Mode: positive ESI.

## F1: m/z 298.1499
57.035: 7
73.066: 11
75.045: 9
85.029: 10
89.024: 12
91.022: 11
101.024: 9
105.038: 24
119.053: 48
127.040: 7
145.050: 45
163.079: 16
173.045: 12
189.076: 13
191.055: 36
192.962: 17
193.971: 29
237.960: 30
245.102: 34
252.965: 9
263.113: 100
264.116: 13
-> C11H24NO8+; most likely C11H20O8 as [M+NH4]+. No structure assigned. Much of the strong signal is not assigned to this ion. Observed at 1.7 min.

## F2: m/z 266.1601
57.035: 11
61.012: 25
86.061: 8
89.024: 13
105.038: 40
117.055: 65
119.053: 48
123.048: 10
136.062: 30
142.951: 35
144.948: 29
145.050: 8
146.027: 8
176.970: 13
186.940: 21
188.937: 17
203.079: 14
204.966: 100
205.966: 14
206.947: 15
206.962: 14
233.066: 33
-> Fragments with one fitting formula: 117.055 C5H9O3+, 89.024 C3H5O3+, 86.061 C4H8NO+, 57.035 C3H5O+. Observed at 1.8 min.

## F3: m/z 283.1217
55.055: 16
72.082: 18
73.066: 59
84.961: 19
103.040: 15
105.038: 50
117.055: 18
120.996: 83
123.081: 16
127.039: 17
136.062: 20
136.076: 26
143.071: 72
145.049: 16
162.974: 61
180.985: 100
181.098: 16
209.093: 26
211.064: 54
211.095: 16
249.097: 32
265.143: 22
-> Fragments with one fitting formula: 117.055 C5H9O3+, 103.040 C4H7O3+, 73.066 C4H9O+, 72.082 C4H10N+, 55.055 C4H7+. Observed at 1.8 min.

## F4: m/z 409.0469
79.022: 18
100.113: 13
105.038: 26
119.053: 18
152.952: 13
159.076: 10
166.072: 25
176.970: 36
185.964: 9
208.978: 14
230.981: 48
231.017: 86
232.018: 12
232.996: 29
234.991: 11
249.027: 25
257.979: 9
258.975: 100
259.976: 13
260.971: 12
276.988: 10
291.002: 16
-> Formula candidates: C14H18ClN2O8S+ (score 0.14, explains 100%). Fragments with one fitting formula: 159.076 C6H11N2O3+, 100.113 C6H14N+. Observed at 1.8 min.

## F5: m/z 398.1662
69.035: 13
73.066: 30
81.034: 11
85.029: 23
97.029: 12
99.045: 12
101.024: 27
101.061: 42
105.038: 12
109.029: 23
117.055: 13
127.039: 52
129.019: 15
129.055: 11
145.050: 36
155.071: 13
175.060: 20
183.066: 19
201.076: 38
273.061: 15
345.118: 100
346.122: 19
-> Fragments with one fitting formula: 129.055 C6H9O3+, 117.055 C5H9O3+, 109.029 C6H5O2+, 101.061 C5H9O2+, 101.024 C4H5O3+, 99.045 C5H7O2+, 97.029 C5H5O2+, 85.029 C4H5O2+, 81.034 C5H5O+, 73.066 C4H9O+, 69.035 C4H5O+. Observed at 1.8 min.

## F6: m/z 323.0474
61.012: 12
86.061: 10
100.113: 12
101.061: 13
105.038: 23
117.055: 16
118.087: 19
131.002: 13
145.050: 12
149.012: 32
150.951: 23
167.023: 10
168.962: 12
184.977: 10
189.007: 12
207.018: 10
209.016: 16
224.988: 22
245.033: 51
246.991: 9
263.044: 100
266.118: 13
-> Fragments with one fitting formula: 118.087 C5H12NO2+, 117.055 C5H9O3+, 101.061 C5H9O2+, 100.113 C6H14N+, 86.061 C4H8NO+. Observed at 1.8 min.

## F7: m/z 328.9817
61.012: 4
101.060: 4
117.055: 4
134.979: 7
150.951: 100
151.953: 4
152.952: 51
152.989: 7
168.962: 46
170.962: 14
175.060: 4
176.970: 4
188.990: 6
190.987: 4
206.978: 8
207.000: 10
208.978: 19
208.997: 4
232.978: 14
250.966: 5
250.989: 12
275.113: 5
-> Reads as inorganic or metal-containing ion. (p = 0.80). Observed at 1.8 min.

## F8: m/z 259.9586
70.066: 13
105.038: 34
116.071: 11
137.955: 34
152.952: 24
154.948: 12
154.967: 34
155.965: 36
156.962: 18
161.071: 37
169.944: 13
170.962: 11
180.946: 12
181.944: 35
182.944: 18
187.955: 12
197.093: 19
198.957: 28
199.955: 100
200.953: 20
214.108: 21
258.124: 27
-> Reads as inorganic or metal-containing ion. (p = 0.65). Observed at 1.8 min.

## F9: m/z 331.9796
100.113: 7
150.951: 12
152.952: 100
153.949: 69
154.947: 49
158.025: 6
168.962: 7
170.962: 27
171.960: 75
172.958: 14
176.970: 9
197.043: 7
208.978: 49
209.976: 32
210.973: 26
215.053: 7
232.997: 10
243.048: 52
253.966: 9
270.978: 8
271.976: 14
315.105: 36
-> Reads as inorganic or metal-containing ion. (p = 0.80). Observed at 1.8 min.

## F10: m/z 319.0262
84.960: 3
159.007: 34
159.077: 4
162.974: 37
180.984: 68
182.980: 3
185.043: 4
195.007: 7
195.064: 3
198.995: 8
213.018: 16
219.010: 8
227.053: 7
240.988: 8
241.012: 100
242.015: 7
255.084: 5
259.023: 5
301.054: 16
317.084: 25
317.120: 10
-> Formula candidates: C9H12N4O5PS+ (score 0.13, explains 78%). Observed at 1.8 min.

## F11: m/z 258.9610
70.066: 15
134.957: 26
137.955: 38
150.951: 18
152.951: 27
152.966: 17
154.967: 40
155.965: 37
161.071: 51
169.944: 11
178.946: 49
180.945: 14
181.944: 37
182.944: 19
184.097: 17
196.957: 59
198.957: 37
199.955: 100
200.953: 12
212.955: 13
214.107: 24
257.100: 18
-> Reads as inorganic or metal-containing ion. (p = 0.80). Observed at 1.8 min.

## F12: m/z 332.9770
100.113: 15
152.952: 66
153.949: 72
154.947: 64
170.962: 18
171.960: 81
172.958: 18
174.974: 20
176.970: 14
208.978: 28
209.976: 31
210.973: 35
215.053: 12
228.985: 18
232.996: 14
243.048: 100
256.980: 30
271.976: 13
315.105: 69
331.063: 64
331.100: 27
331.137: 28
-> Reads as inorganic or metal-containing ion. (p = 0.65). Observed at 1.8 min.

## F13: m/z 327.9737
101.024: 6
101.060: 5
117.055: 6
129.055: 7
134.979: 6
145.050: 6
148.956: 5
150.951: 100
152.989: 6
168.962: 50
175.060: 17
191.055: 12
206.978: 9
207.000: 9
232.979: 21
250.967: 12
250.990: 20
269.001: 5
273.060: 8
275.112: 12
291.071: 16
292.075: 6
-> Fragments with one fitting formula: 117.055 C5H9O3+, 101.060 C5H9O2+, 101.024 C4H5O3+. Observed at 1.9 min.

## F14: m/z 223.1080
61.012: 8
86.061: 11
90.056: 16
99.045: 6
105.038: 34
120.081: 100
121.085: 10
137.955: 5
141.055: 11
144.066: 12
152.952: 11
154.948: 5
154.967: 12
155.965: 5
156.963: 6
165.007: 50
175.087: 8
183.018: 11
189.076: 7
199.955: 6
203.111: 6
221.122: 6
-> Best ion formula, uncertain: C11H15N2O3+. (p = 0.60). Observed at 1.9 min.
Peak assignments: 86.061 C4H8NO+ (loss of C7H7NO2) | 90.056 C3H8NO2+ (loss of C8H7NO) | 99.045 C5H7O2+ (loss of C6H8N2O) | 120.081 C8H10N+ (loss of C3H5NO3) | 141.055 C7H9O3+ (loss of C4H6N2) | 144.066 C6H10NO3+ (loss of C5H5N) | 175.087 C10H11N2O+ (loss of CH4O2)

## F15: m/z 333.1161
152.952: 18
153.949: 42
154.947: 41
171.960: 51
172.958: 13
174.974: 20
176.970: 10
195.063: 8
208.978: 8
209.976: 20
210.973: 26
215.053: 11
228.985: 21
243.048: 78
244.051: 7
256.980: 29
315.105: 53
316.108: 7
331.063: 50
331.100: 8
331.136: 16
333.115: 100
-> Best ion formula, uncertain: C12H22NaO9+. This scan alone may not settle the call. Observed at 1.9 min.

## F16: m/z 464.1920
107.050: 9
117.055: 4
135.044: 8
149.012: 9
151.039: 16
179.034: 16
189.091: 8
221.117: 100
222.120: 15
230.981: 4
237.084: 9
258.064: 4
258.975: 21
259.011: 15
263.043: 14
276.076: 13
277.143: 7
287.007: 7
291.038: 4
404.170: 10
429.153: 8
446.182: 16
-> Mass differences fit H2O to 446.182. Fragments with one fitting formula: 107.050 C7H7O+. Observed at 1.9 min.

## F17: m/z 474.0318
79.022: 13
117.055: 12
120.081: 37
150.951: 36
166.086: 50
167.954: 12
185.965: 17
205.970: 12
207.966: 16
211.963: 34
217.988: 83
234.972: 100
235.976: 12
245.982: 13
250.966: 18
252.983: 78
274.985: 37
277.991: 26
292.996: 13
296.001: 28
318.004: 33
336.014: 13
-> Reads as inorganic or metal-containing ion. (p = 0.80). Observed at 1.9 min.

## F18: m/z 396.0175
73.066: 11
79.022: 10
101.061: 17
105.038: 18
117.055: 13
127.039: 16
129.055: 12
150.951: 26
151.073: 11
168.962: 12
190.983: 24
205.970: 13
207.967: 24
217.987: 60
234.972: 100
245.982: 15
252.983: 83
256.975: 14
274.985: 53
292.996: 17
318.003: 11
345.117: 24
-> Fragments with one fitting formula: 117.055 C5H9O3+, 101.061 C5H9O2+, 73.066 C4H9O+. Observed at 1.9 min.

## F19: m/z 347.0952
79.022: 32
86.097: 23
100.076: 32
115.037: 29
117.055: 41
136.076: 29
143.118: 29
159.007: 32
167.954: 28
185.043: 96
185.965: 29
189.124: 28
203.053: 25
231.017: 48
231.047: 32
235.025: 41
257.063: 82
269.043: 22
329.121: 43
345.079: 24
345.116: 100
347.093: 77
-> Mass differences fit C6H10O5 to 185.043. Fragments with one fitting formula: 117.055 C5H9O3+, 100.076 C5H10NO+, 86.097 C5H12N+. Possible markers: 86.097 (leucine or isoleucine immonium). Observed at 1.9 min.

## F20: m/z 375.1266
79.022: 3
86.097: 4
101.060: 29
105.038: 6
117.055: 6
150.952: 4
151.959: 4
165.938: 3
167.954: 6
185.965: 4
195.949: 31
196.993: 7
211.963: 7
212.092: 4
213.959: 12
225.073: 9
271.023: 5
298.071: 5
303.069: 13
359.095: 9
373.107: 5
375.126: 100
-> Fragments with one fitting formula: 117.055 C5H9O3+, 101.060 C5H9O2+, 86.097 C5H12N+. Observed at 1.9 min.

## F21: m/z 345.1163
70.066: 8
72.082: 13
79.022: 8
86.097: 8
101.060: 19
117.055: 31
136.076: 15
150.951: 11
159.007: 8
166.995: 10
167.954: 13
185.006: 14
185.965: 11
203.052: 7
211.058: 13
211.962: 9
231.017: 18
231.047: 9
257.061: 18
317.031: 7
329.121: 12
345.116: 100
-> Fragments with one fitting formula: 117.055 C5H9O3+, 101.060 C5H9O2+, 86.097 C5H12N+, 72.082 C4H10N+, 70.066 C4H8N+. Possible markers: 86.097 (leucine or isoleucine immonium), 70.066 (proline immonium). Observed at 1.9 min.

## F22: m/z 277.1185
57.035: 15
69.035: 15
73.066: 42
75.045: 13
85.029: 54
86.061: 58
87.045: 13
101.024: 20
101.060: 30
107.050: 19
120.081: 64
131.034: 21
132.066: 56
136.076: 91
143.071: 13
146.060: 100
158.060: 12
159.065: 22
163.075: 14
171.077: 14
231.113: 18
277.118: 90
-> [M+H]+ of C14H16N2O4; a weak lead is cyclo(3-Hydroxy-Pro-Tyr), O=C1NC(Cc2ccc(O)cc2)C(=O)N2CC(O)CC12 or something close to it. Likely class: Carboxylic acids and derivatives. (p = 0.50). Observed at 1.9 min.
Peak assignments: 57.035 C3H5O+ | 69.035 C4H5O+ | 73.066 C4H9O+ | 75.045 C3H7O2+ | 85.029 C4H5O2+ (loss of C10H12N2O2) | 86.061 C4H8NO+ (loss of C10H9NO3) | 87.045 C4H7O2+ (loss of C10H10N2O2) | 101.024 C4H5O3+ (loss of C10H12N2O) | 101.060 C5H9O2+ (loss of C9H8N2O2) | 107.050 C7H7O+ (loss of C7H10N2O3) | 120.081 C8H10N+ (loss of C6H7NO4) | 131.034 C5H7O4+ (loss of C9H10N2) | 132.066 C5H10NO3+ (loss of C9H7NO) | 136.076 C8H10NO+ (loss of C6H7NO3) | 143.071 C7H11O3+ (loss of C7H6N2O) | 146.060 C9H8NO+ (loss of C5H9NO3) | 158.060 C10H8NO+ (loss of C4H9NO3) | 159.065 C7H11O4+ (loss of C7H6N2) | 163.075 C10H11O2+ (loss of C4H6N2O2) | 171.077 C7H11N2O3+ (loss of C7H6O) | 231.113 C13H15N2O2+ (loss of CH2O2)
Ranked candidates for C14H16N2O4 [M+H]+: 0.10 cyclo(3-Hydroxy-Pro-Tyr), O=C1NC(Cc2ccc(O)cc2)C(=O)N2CC(O)CC12 | 0.90 not listed

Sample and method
Sample origin: Fusarium fujikuroi
MS platform: Q Exactive
Medium: low-nitrogen ICI medium (6 mM NH4NO3)
Material: culture extract
Treatment: unconditioned medium control
Study: Fusarium
